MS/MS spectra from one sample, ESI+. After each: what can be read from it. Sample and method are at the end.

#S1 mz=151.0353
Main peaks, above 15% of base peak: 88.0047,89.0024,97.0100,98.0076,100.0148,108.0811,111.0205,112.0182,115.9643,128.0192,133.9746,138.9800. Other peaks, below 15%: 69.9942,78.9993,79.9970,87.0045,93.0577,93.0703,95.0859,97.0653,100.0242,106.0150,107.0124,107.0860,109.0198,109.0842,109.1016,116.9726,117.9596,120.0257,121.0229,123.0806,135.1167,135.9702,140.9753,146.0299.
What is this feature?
Unknown. tR 1042 s.

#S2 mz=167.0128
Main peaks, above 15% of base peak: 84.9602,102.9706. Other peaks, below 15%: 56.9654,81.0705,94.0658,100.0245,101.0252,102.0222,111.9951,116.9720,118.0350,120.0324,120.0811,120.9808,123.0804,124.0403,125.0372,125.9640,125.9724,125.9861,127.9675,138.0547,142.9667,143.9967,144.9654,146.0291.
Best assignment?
Reads as inorganic or metal-containing ion. Estimated probability 0.80. tR 1040 s.

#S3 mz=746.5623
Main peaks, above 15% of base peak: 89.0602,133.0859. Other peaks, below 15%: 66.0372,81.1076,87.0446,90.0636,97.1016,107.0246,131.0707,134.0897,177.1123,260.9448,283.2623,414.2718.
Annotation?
Ion C37H80NO13+, likely [M+NH4]+ of C37H76O13; structure open. Likely class: Organooxygen compounds. Estimated probability 0.89. tR 1043 s.
Chance of each structure for C37H76O13 [M+NH4]+: CCCCCCCCCCCCCOCCOCCOCCOCCOCCOCCOCCOCCOCCOCCOCCOCCO 0.46 | CC(C)CCCCCCCCCCOCCOCCOCCOCCOCCOCCOCCOCCOCCOCCOCCOCCO 0.04 | none of these 0.50
Peaks: 87.0446 C4H7O2+ | 89.0602 C4H9O2+ | 133.0859 C6H13O3+ | 177.1123 C8H17O4+

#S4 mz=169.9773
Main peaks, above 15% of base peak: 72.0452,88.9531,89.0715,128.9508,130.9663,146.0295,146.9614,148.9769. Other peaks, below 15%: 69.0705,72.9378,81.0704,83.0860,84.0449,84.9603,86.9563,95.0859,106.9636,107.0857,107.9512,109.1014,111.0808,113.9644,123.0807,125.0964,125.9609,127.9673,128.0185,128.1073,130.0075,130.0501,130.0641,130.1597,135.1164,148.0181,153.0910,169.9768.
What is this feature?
Losses from the precursor: C2H2O to 127.9673. tR 1044 s.

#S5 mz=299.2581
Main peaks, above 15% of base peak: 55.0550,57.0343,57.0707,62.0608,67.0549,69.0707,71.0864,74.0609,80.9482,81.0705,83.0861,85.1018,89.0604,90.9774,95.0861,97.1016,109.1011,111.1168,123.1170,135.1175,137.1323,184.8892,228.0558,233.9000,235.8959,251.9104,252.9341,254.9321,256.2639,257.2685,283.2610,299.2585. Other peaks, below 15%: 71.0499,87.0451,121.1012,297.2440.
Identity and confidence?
Likely the lipid MG 15:0 (C18H36O4, [M+H-H2O]+). Estimated probability 0.76. tR 1044 s.
Peaks: 55.0550 C4H7+ | 57.0343 C3H5O+ | 57.0707 C4H9+ | 67.0549 C5H7+ | 69.0707 C5H9+ | 71.0499 C4H7O+ | 71.0864 C5H11+ | 81.0705 C6H9+ | 83.0861 C6H11+ | 85.1018 C6H13+ | 87.0451 C4H7O2+ | 95.0861 C7H11+ | 97.1016 C7H13+ | 109.1011 C8H13+ | 111.1168 C8H15+ | 121.1012 C9H13+ | 123.1170 C9H15+ | 135.1175 C10H15+ | 137.1323 C10H17+ | 299.2585 C18H35O3+ precursor

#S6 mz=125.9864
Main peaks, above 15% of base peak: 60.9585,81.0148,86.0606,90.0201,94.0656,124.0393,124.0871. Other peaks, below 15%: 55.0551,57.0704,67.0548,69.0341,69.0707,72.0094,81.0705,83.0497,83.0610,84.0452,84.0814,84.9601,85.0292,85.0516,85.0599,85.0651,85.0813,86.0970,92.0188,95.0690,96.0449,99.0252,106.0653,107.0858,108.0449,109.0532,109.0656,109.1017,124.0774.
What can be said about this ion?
No confident match or formula. tR 1042 s.

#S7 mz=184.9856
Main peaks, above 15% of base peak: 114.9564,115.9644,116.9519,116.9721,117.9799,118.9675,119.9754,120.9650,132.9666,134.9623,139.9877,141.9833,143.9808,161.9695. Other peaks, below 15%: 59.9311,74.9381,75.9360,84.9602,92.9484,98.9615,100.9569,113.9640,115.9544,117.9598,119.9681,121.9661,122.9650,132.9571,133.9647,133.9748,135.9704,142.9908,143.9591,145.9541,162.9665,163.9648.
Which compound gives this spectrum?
Reads as inorganic or metal-containing ion. Estimated probability 0.80. tR 1046 s.

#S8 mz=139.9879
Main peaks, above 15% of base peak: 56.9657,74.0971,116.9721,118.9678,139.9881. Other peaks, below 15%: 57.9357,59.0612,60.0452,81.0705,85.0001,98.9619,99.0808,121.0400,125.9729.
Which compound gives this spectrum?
Reads as inorganic or metal-containing ion. Estimated probability 0.80. tR 1053 s.

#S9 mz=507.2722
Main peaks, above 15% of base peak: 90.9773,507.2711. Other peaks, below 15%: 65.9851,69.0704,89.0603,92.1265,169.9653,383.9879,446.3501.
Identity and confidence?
Low-mass fragments fit 89.0603 C4H9O2+, 69.0704 C5H9+. Commonly read as 89.0603 (polyethylene glycol unit), though other structures fit. tR 1051 s.

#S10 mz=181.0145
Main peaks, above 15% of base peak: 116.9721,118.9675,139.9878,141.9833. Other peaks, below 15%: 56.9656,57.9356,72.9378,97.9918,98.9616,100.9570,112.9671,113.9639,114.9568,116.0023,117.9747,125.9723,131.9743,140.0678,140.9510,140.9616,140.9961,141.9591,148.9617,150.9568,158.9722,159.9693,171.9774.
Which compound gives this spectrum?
Reads as inorganic or metal-containing ion. Estimated probability 0.80. tR 1046 s.

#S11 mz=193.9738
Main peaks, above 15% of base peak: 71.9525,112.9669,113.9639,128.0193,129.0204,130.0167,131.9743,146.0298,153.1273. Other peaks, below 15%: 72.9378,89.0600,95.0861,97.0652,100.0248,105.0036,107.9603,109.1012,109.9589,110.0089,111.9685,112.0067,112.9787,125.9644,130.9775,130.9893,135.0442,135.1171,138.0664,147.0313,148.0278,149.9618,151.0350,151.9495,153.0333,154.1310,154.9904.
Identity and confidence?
Unassigned. tR 1045 s.

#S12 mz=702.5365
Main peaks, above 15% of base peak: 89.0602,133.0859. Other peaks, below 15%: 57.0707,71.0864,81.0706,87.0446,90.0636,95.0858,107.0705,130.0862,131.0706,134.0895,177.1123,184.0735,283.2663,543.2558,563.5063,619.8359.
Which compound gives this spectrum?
Ion formula probably C35H76NO12+. Estimated probability 0.58. tR 1047 s.
Chance of each structure for C35H72O12 [M+NH4]+: CCCCCCCCCCCCCOCCOCCOCCOCCOCCOCCOCCOCCOCCOCCOCCO 0.41 | none of these 0.59
Peaks: 87.0446 C4H7O2+ | 89.0602 C4H9O2+ | 133.0859 C6H13O3+ | 177.1123 C8H17O4+

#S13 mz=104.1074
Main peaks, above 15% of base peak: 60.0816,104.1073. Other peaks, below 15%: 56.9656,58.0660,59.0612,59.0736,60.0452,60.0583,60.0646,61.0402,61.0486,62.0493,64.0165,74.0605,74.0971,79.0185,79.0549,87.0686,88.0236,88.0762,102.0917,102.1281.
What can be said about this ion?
Ion formula probably C5H14NO+. This spectrum alone may not be enough to confirm it. tR 1046 s.

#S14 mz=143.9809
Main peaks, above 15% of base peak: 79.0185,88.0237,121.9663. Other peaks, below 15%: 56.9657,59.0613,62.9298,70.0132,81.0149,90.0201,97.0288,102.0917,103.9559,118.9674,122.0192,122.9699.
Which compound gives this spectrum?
No confident match or formula. tR 1043 s.

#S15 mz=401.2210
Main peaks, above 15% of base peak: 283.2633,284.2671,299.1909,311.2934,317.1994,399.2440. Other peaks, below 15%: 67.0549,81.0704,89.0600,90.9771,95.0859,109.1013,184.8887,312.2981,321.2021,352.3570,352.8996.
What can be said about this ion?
Low-mass fragments fit 109.1013 C8H13+, 95.0859 C7H11+, 89.0600 C4H9O2+, 81.0704 C6H9+. tR 1047 s.

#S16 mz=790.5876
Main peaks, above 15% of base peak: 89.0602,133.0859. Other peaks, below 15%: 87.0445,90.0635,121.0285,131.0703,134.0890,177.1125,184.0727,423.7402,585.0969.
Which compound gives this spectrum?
Ion formula probably C39H84NO14+. Estimated probability 0.58. tR 1041 s.
Chance of each structure for C39H80O14 [M+NH4]+: CCCCCCCCCCCCCOCCOCCOCCOCCOCCOCCOCCOCCOCCOCCOCCOCCOCCO 0.47 | none of these 0.53
Peaks: 87.0445 C4H7O2+ | 89.0602 C4H9O2+ | 131.0703 C6H11O3+ | 133.0859 C6H13O3+ | 177.1125 C8H17O4+

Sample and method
Organism: Streptomyces nojiriensis
Instrument: Q Exactive HF
Study design: Test upload of LC-MS data from Streptomyces nojiriensis, strain JCM3382, with three runs that appear to be replicates.
Strain: JCM3382
Project: Test upload 20210730 test Data set
